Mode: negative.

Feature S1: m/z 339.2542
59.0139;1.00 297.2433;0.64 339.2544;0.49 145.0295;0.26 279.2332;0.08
[M-H]- of C20H36O4; a weak lead is 8-acetyloxyoctadec-9-enoic acid, CCCCCCCCC=CC(CCCCCCC(=O)O)OC(C)=O or something close to it. Likely class: Fatty Acyls. Collision energy 27.5.
Possible structures for C20H36O4 [M-H]- (probability): 8-acetyloxyoctadec-9-enoic acid, CCCCCCCCC=CC(CCCCCCC(=O)O)OC(C)=O 0.18; 12-acetyloxyoctadec-9-enoic acid, CCCCCCC(CC=CCCCCCCCC(=O)O)OC(C)=O 0.14; 10-acetyloxyoctadec-8-enoic acid, CCCCCCCCC(C=CCCCCCCC(=O)O)OC(C)=O 0.09; 9-acetyloxyoctadec-12-enoic acid, CCCCCC=CCCC(CCCCCCCC(=O)O)OC(C)=O 0.06; 2-acetyloxyoctadec-9-enoic acid, CCCCCCCCC=CCCCCCCC(OC(C)=O)C(=O)O 0.06; none of these 0.47
Annotated peaks: m/z 59.0139 C2H3O2-; m/z 279.2332 C18H31O2-; m/z 297.2433 C18H33O3-; m/z 339.2544 precursor

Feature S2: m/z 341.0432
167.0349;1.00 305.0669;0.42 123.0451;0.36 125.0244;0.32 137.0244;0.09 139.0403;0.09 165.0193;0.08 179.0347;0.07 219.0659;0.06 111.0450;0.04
[M+Cl]- of C15H14O7; best candidate, uncertain: Epigallocatechin, Oc1cc(O)c2c(c1)OC(c1cc(O)c(O)c(O)c1)C(O)C2. Collision energy 27.5.
Possible structures for C15H14O7 [M+Cl]- (probability): Epigallocatechin, Oc1cc(O)c2c(c1)OC(c1cc(O)c(O)c(O)c1)C(O)C2 0.59; O=C(CCc1cc(O)c(O)c(O)c1)c1c(O)cc(O)cc1O 0.16; 1,3-bis(2,4,6-trihydroxyphenyl)propan-2-one, O=C(Cc1c(O)cc(O)cc1O)Cc1c(O)cc(O)cc1O 0.08; O=C(CCc1ccc(O)c(O)c1O)c1c(O)cc(O)cc1O 0.03; none of these 0.14
Annotated peaks: m/z 111.0450 C6H7O2-; m/z 123.0451 C7H7O2-; m/z 125.0244 C6H5O3-; m/z 137.0244 C7H5O3-; m/z 139.0403 C7H7O3-; m/z 165.0193 C8H5O4-; m/z 167.0349 C8H7O4-; m/z 179.0347 C9H7O4-; m/z 219.0659 C12H11O4-; m/z 305.0669 C15H13O7-

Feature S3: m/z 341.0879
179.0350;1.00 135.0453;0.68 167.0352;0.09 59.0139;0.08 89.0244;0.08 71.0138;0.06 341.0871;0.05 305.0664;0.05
Likely Caffeic acid 3-glucoside, O=C(O)C=Cc1ccc(O)c(OC2OC(CO)C(O)C(O)C2O)c1 or a close isomer (C15H18O9, [M-H]-). Likely class: Organooxygen compounds. Collision energy 27.5.
Possible structures for C15H18O9 [M-H]- (probability): Glucocaffeic acid, O=C(O)C=Cc1ccc(OC2OC(CO)C(O)C(O)C2O)c(O)c1 0.10; Caffeic acid hexoside, O=C(C=Cc1ccc(O)c(O)c1)OC1OC(CO)C(O)C(O)C1O 0.10; Caffeic acid 3-glucoside, O=C(O)C=Cc1ccc(O)c(OC2OC(CO)C(O)C(O)C2O)c1 0.06; none of these 0.74
Annotated peaks: m/z 59.0139 C2H3O2-; m/z 71.0138 C3H3O2-; m/z 89.0244 C3H5O3-; m/z 135.0453 C8H7O2-; m/z 167.0352 C8H7O4-; m/z 179.0350 C9H7O4-; m/z 305.0664 C15H13O7-; m/z 341.0871 precursor

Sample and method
Study organism: Taxus wallichiana var. chinensis
Acquired on: Q Exactive
Title: Reference metabolome of Taxus wallichiana var. chinensis, several tissues, redundant spectra removed
